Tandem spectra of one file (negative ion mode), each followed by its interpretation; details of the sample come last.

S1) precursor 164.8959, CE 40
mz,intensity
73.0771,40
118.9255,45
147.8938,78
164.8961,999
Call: Reads as inorganic or metal-containing ion. This scan alone may not settle the call. (p = 0.78). tR 311 s.

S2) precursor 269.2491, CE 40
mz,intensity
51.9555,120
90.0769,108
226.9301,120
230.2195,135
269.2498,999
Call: The ion is C17H33O2-. tR 310 s.

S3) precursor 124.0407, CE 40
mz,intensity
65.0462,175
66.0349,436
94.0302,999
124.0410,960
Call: Ion C6H6NO2-, likely [M-H]- of C6H7NO2; structure open. (p = 0.89). tR 309 s.
Structure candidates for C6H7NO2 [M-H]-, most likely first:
5-(hydroxymethyl)-1H-pyrrole-2-carbaldehyde, O=Cc1ccc(CO)[nH]1, p=0.11
2-hydroxy-1-(1H-pyrrol-2-yl)ethanone, O=C(CO)c1ccc[nH]1 (in silico), p=0.06
6-(hydroxymethyl)pyridin-3-ol, OCc1ccc(O)cn1, p=0.04
something else, p=0.79
Peak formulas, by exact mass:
124.0410: C6H6NO2- (precursor)
94.0302: C5H4NO- loss of CH2O
66.0349: C4H4N- loss of C2H2O2

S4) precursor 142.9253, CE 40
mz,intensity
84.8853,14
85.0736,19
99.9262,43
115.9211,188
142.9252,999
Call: Best ion formula, uncertain: C3BrN2-. This scan alone may not settle the call. tR 309 s.

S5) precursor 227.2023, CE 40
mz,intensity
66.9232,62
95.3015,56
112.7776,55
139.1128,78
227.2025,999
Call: Best ion formula, uncertain: C14H27O2-. This scan alone may not settle the call. tR 312 s.

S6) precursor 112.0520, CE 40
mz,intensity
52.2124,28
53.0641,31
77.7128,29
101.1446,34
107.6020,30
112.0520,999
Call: Best ion formula, uncertain: C4H6N3O-. This scan alone may not settle the call. tR 315 s.

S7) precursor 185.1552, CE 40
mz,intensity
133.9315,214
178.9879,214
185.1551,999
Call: The ion is C11H21O2-. This scan alone may not settle the call. The spectrum may be mixed. tR 309 s.

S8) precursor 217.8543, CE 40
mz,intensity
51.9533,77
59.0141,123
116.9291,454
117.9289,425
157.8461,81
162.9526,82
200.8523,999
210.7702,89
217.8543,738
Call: Reads as inorganic or metal-containing ion. (p = 0.80). tR 307 s.

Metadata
Species: Mus musculus
Mass spectrometer: Thermo Q Exactive HF hybrid Orbitrap
Preparation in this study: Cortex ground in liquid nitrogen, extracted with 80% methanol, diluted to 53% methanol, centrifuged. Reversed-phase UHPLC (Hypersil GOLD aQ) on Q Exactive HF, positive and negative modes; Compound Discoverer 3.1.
Sample metadata: genotype: FMR1 knockout; material: anterior cingulate cortex; sample source: Anterior Cingulate Cortex; chromatography: Reversed phase; Thermo Hypersil GOLD aQ (100 x 2.1mm,1.9um); treatment: KO
Project: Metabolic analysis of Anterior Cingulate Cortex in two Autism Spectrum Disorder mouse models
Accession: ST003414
